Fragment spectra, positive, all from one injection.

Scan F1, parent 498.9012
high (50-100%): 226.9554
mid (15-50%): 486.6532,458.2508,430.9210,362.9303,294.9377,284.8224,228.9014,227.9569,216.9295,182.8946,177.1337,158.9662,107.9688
Likely inorganic or metal-containing ion. A better scan would help confirm this. RT = 9.9 min

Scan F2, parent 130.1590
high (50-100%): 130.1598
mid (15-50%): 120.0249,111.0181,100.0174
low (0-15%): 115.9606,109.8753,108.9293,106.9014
Ion formula C8H20N+; adduct and structure open. A better scan would help confirm this. RT = 9.6 min

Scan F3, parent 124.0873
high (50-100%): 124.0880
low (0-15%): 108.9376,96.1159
Tentative composition C6H10N3+. A better scan would help confirm this. RT = 8.8 min

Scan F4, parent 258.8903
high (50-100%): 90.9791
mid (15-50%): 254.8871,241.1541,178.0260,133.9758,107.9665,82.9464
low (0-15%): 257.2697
Likely inorganic or metal-containing ion. A better scan would help confirm this. RT = 9.2 min

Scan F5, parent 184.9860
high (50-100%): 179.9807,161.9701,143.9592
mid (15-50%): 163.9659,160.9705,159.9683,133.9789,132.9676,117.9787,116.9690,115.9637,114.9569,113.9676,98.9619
Likely inorganic or metal-containing ion. A better scan would help confirm this. RT = 10.0 min

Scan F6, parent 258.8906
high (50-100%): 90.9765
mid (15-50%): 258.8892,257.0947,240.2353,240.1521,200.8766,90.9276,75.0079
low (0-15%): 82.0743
Likely inorganic or metal-containing ion. A better scan would help confirm this. RT = 9.4 min

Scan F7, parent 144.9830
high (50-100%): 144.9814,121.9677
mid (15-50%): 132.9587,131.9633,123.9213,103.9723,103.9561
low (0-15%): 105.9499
Reads as chromium adduct ion (CrC2H7NO3+). RT = 9.5 min

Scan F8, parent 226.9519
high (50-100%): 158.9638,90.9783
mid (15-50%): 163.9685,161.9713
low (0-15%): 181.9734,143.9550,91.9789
Likely inorganic or metal-containing ion. RT = 9.3 min

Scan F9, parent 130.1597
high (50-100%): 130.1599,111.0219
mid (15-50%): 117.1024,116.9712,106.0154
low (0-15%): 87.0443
Tentative composition C8H20N+. RT = 9.5 min

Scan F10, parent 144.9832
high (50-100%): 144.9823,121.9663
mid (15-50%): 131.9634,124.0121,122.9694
Tentative composition C5H2N2NaS+. RT = 9.1 min

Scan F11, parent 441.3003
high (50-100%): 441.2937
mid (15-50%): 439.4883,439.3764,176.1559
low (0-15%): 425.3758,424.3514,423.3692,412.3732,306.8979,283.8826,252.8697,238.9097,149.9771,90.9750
Ion formula C26H42NaO4+; adduct and structure open. Another ion of the same compound would help confirm this. RT = 9.1 min

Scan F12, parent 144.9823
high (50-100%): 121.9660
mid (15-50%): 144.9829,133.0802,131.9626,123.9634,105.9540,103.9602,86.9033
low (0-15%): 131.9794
Likely inorganic or metal-containing ion. RT = 9.3 min

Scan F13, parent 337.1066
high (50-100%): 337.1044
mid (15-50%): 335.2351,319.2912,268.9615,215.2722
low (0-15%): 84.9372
Tentative composition C20H17O5+. Much of the strong signal is not assigned to this ion. RT = 9.7 min

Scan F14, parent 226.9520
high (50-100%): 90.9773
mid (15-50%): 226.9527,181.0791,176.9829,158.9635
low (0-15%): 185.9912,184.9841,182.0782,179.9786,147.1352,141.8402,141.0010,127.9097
Reads as salt cluster ion (C3H3O6Na4+). A better scan would help confirm this. RT = 9.6 min

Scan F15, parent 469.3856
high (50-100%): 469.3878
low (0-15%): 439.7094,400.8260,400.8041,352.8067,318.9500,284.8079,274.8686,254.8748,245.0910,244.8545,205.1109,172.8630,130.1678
Tentative composition C26H54NaO5+. Another ion of the same compound would help confirm this. RT = 8.8 min

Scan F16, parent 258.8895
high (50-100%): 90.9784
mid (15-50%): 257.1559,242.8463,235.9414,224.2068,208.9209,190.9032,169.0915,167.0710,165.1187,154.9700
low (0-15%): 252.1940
Likely inorganic or metal-containing ion. A better scan would help confirm this. RT = 9.6 min

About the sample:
Organism or sample type: Homo sapiens
Instrument: maXis
Sample: treatment: personal products resumed; clinical group: healthy; method: C18 positive ESI, maXis Q-TOF; material: skin swab, Armpit; time: week 9
Title: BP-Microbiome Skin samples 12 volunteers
